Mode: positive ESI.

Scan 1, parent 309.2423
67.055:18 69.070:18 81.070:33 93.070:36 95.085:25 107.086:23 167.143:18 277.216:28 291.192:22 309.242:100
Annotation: Tentatively the lipid FA 18:3;O methyl ester (C19H32O3, [M+H]+). Estimated probability 0.62. Retention time: 5.0 min.
Peaks:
  67.055: C5H7+
  69.070: C5H9+
  81.070: C6H9+
  93.070: C7H9+
  95.085: C7H11+
  107.086: C8H11+
  167.143: C11H19O+
  277.216: C18H29O2+
  309.242: C19H33O3+ (precursor)

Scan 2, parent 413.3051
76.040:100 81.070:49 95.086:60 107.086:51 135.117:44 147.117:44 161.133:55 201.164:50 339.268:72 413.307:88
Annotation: Ion formula probably C27H41O3+. Estimated probability 0.53. Retention time: 5.0 min.
Peaks:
  81.070: C6H9+
  95.086: C7H11+
  107.086: C8H11+
  135.117: C10H15+
  147.117: C11H15+
  161.133: C12H17+
  201.164: C15H21+
  339.268: C24H35O+
  413.307: C27H41O3+ (precursor)
Structure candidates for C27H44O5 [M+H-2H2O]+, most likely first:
  CC(CCC(=O)OCC(O)CO)C1CCC2C3CC=C4CC(O)CCC4(C)C3CCC12C (in silico): 0.10
  COC(=O)COC(=O)CCC(C)C1CCC2C3CCC4CC(O)CCC4(C)C3CCC12C: 0.04
  not listed: 0.86

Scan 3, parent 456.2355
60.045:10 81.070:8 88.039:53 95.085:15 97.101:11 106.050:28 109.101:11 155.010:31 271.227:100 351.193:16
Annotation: Tentatively the lipid LPS 13:0 (C19H38NO9P, [M+H]+). Estimated probability 0.70. Retention time: 5.1 min.
Peaks:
  60.045: C2H6NO+
  81.070: C6H9+
  88.039: C3H6NO2+
  95.085: C7H11+
  97.101: C7H13+
  106.050: C3H8NO3+
  109.101: C8H13+
  155.010: C3H8O5P+
  271.227: C16H31O3+
  351.193: C16H32O6P+

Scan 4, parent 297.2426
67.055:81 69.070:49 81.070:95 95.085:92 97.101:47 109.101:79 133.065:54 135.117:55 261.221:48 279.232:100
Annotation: Tentatively the lipid FA 18:1;O2 (C18H34O4, [M+H-H2O]+). Estimated probability 0.54. Retention time: 5.2 min.
Peaks:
  67.055: C5H7+
  69.070: C5H9+
  81.070: C6H9+
  95.085: C7H11+
  97.101: C7H13+
  109.101: C8H13+
  133.065: C9H9O+
  135.117: C10H15+
  261.221: C18H29O+
  279.232: C18H31O2+

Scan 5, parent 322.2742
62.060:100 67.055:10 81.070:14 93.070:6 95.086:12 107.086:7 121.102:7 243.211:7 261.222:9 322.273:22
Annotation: Tentatively the lipid NAE 18:3 (C20H35NO2, [M+H]+). Estimated probability 0.96. Retention time: 5.3 min.
Peaks:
  62.060: C2H8NO+
  67.055: C5H7+
  81.070: C6H9+
  93.070: C7H9+
  95.086: C7H11+
  107.086: C8H11+
  243.211: C18H27+
  261.222: C18H29O+
  322.273: C20H36NO2+ (precursor)

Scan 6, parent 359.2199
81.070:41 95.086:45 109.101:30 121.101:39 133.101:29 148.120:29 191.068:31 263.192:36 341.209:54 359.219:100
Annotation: Ion formula probably C20H32NaO4+. A better scan would help confirm this. Estimated probability 0.84. Retention time: 5.3 min.
Peaks:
  81.070: C6H9+
  95.086: C7H11+
  109.101: C8H13+
  133.101: C10H13+
  191.068: C9H12NaO3+
  341.209: C20H30NaO3+
  359.219: C20H32NaO4+ (precursor)
Structure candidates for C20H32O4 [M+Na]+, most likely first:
  Prostaglandin A1, CCCCCC(O)C=CC1C=CC(=O)C1CCCCCCC(=O)O: 0.08
  PGB1, CCCCCC(O)C=CC1=C(CCCCCCC(=O)O)C(=O)CC1: 0.06
  not listed: 0.86

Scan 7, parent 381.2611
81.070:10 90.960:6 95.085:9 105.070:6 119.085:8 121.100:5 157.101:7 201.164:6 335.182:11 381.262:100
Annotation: Ion formula probably C20H38NaO5+. A better scan would help confirm this. Estimated probability 0.70. Retention time: 5.3 min.
Peaks:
  81.070: C6H9+
  95.085: C7H11+
  105.070: C8H9+
  119.085: C9H11+
  157.101: C12H13+
  201.164: C15H21+
  381.262: C20H38NaO5+ (precursor)

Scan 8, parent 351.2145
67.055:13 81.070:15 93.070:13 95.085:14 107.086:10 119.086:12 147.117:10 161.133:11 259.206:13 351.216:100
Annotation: Ion formula probably C18H32NaO5+. Estimated probability 0.72. Retention time: 5.3 min.
Peaks:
  67.055: C5H7+
  81.070: C6H9+
  93.070: C7H9+
  95.085: C7H11+
  107.086: C8H11+
  119.086: C9H11+
  147.117: C11H15+
  161.133: C12H17+
  259.206: C18H27O+
  351.216: C18H32NaO5+ (precursor)

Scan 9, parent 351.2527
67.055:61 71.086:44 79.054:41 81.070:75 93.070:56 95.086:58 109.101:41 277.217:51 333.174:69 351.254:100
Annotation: Tentatively the lipid MG 18:3;O (C21H36O5, [M+H-H2O]+). Estimated probability 0.64. Retention time: 5.4 min.
Peaks:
  67.055: C5H7+
  71.086: C5H11+
  79.054: C6H7+
  81.070: C6H9+
  93.070: C7H9+
  95.086: C7H11+
  109.101: C8H13+
  277.217: C18H29O2+
  351.254: C21H35O4+ (precursor)

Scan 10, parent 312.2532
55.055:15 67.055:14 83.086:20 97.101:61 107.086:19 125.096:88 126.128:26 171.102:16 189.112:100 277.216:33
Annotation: Ion formula probably C18H34NO3+. Another ion of the same compound would help confirm this. Estimated probability 0.85. Retention time: 5.4 min.
Peaks:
  55.055: C4H7+
  67.055: C5H7+
  83.086: C6H11+
  97.101: C7H13+
  107.086: C8H11+
  125.096: C8H13O+
  171.102: C9H15O3+
  277.216: C18H29O2+

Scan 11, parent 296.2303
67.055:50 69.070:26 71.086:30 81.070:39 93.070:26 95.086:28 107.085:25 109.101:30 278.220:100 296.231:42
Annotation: Ion formula C18H31O3+; adduct and structure open. What was isolated is the M+1 isotope of that ion. Estimated probability 0.98. Retention time: 5.4 min.

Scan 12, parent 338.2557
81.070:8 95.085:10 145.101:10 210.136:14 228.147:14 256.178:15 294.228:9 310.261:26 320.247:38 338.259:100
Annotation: Ion formula probably C24H33O+. What was isolated is the M+1 isotope of that ion. Retention time: 5.4 min.

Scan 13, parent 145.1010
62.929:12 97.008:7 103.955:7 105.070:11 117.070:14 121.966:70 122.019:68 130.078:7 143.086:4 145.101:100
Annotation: Ion formula C11H13+; adduct and structure open. A better scan would help confirm this. Some main peaks are unassigned, so the spectrum may be mixed. Retention time: 5.5 min.

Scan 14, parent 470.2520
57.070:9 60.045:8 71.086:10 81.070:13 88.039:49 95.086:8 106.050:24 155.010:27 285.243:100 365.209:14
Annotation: Tentatively the lipid LPS 14:0 (C20H40NO9P, [M+H]+). Estimated probability 0.58. Retention time: 5.5 min.
Peaks:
  57.070: C4H9+
  60.045: C2H6NO+
  71.086: C5H11+
  81.070: C6H9+
  88.039: C3H6NO2+
  95.086: C7H11+
  106.050: C3H8NO3+
  155.010: C3H8O5P+
  285.243: C17H33O3+
  365.209: C17H34O6P+

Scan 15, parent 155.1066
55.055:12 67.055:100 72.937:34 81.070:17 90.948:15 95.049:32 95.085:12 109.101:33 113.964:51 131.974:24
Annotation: Likely formula C9H14O2 ([M+H]+, ion C9H15O2+). Estimated probability 0.90. Retention time: 5.5 min.
Peaks:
  55.055: C4H7+
  67.055: C5H7+
  81.070: C6H9+
  95.049: C6H7O+
  95.085: C7H11+
  109.101: C8H13+

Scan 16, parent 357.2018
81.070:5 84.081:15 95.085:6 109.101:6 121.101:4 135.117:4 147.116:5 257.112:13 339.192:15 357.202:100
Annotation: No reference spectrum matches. No confident formula. Precursor loses H2O to 339.192. Fragments with one fitting formula: 135.117 C10H15+, 109.101 C8H13+, 95.085 C7H11+, 84.081 C5H10N+, 81.070 C6H9+. Retention time: 5.5 min.

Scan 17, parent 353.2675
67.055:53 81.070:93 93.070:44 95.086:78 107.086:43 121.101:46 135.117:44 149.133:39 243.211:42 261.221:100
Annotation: Tentatively the lipid MG 18:3 (C21H36O4, [M+H]+). Estimated probability 0.57. Retention time: 5.6 min.
Peaks:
  67.055: C5H7+
  81.070: C6H9+
  93.070: C7H9+
  95.086: C7H11+
  107.086: C8H11+
  135.117: C10H15+
  149.133: C11H17+
  243.211: C18H27+
  261.221: C18H29O+

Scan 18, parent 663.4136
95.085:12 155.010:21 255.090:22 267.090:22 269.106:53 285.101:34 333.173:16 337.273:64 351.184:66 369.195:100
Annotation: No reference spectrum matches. No confident formula. Fragments with one fitting formula: 95.085 C7H11+. Retention time: 5.7 min.

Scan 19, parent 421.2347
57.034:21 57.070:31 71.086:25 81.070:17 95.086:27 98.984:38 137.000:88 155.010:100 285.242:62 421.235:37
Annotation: Probably LPG 14:0, C20H41O9P, as [M+H-2H2O]+. Estimated probability 0.75. Retention time: 5.7 min.
Peaks:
  57.034: C3H5O+
  57.070: C4H9+
  71.086: C5H11+
  81.070: C6H9+
  95.086: C7H11+
  98.984: H4O4P+
  137.000: C3H6O4P+
  155.010: C3H8O5P+
  285.242: C17H33O3+
  421.235: C20H38O7P+ (precursor)

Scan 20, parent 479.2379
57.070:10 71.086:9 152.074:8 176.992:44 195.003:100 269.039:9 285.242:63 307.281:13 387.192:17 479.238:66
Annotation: Tentatively the lipid LPG 14:0 (C20H41O9P, [M+Na]+). Estimated probability 0.75. Retention time: 5.7 min.
Peaks:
  57.070: C4H9+
  71.086: C5H11+
  176.992: C3H7NaO5P+
  195.003: C3H9NaO6P+
  269.039: C6H15NaO8P+
  285.242: C17H33O3+
  387.192: C19H32O6P+
  479.238: C20H41NaO9P+ (precursor)

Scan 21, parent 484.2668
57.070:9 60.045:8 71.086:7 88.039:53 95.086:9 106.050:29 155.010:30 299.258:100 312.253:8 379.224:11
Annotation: Tentatively the lipid LPS 15:0 (C21H42NO9P, [M+H]+). Estimated probability 0.60. Retention time: 5.7 min.
Peaks:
  57.070: C4H9+
  60.045: C2H6NO+
  71.086: C5H11+
  88.039: C3H6NO2+
  95.086: C7H11+
  106.050: C3H8NO3+
  155.010: C3H8O5P+
  299.258: C18H35O3+
  312.253: C18H34NO3+
  379.224: C18H36O6P+

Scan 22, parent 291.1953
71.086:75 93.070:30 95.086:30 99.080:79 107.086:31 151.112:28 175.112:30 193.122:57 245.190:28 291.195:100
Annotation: Tentatively the lipid FA 18:4;O2 (C18H28O4, [M+H-H2O]+). Estimated probability 0.52. Retention time: 5.7 min.
Peaks:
  71.086: C5H11+
  93.070: C7H9+
  95.086: C7H11+
  99.080: C6H11O+
  107.086: C8H11+
  151.112: C10H15O+
  175.112: C12H15O+
  193.122: C12H17O2+
  245.190: C17H25O+
  291.195: C18H27O3+ (precursor)

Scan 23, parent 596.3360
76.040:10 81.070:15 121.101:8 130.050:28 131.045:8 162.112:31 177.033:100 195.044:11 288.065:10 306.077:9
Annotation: Ion formula probably C30H50N3O7S+. Estimated probability 0.83. Retention time: 5.7 min.
Peaks:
  76.040: C2H6NO2+
  81.070: C6H9+
  130.050: C5H8NO3+
  131.045: C4H7N2O3+
  162.112: C7H16NO3+

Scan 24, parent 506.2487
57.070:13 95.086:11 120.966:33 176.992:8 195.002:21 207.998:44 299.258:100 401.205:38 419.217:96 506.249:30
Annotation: Tentatively the lipid LPS 15:0 (C21H42NO9P, [M+Na]+). Estimated probability 0.67. Retention time: 5.7 min.
Peaks:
  57.070: C4H9+
  95.086: C7H11+
  176.992: C3H7NaO5P+
  195.002: C3H9NaO6P+
  207.998: C3H8NNaO6P+
  299.258: C18H35O3+
  401.205: C18H35NaO6P+
  419.217: C18H37NaO7P+
  506.249: C21H42NNaO9P+ (precursor)

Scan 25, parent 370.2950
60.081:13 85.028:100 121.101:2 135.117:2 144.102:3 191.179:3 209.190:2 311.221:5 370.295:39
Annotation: Likely formula C21H40NO4 ([M]+, ion C21H40NO4+). Likely class: Fatty Acyls. Estimated probability 0.89. Retention time: 5.8 min.
Peaks:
  60.081: C3H10N+
  85.028: C4H5O2+
  311.221: C18H31O4+
  370.295: C21H40NO4+ (precursor)

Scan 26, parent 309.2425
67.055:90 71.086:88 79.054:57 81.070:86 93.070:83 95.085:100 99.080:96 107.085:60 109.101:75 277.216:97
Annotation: Tentatively the lipid FA 18:3;O methyl ester (C19H32O3, [M+H]+). Estimated probability 0.62. Retention time: 5.8 min.
Peaks:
  67.055: C5H7+
  71.086: C5H11+
  79.054: C6H7+
  81.070: C6H9+
  93.070: C7H9+
  95.085: C7H11+
  99.080: C6H11O+
  107.085: C8H11+
  109.101: C8H13+
  277.216: C18H29O2+

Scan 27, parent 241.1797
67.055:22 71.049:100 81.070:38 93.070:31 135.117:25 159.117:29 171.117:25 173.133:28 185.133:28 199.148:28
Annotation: Likely formula C14H24O3 ([M+H]+, ion C14H25O3+). Estimated probability 0.83. Retention time: 5.9 min.
Peaks:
  67.055: C5H7+
  71.049: C4H7O+
  81.070: C6H9+
  93.070: C7H9+
  135.117: C10H15+
  159.117: C12H15+
  171.117: C13H15+
  173.133: C13H17+
Structure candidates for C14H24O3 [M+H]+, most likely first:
  methyl 12-methoxydodeca-9,11-dienoate, COC=CC=CCCCCCCCC(=O)OC: 0.20
  not listed: 0.80

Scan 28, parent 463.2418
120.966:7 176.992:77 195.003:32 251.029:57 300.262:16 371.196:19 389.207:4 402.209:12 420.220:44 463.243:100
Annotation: Tentatively the lipid LPG O-14:1 (C20H41O8P, [M+Na]+). A better scan would help confirm this. Estimated probability 0.56. Retention time: 5.9 min.
Peaks:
  176.992: C3H7NaO5P+
  195.003: C3H9NaO6P+
  251.029: C6H13NaO7P+
  371.196: C17H33NaO5P+
  389.207: C17H35NaO6P+
  463.243: C20H41NaO8P+ (precursor)

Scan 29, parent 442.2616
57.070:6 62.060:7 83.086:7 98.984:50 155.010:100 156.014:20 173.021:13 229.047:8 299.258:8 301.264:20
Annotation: Ion formula probably C23H40NO5S+. Another ion of the same compound would help confirm this. Some main peaks are unassigned, so the spectrum may be mixed. Retention time: 5.9 min.

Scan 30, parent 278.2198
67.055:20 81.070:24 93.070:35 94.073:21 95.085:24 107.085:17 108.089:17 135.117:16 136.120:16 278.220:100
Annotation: Ion formula C18H29O2+; adduct and structure open. What was isolated is the M+1 isotope of that ion. Estimated probability 0.98. Retention time: 5.9 min.

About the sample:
Source given for the study: environmental samples
Instrument: Q Exactive
Study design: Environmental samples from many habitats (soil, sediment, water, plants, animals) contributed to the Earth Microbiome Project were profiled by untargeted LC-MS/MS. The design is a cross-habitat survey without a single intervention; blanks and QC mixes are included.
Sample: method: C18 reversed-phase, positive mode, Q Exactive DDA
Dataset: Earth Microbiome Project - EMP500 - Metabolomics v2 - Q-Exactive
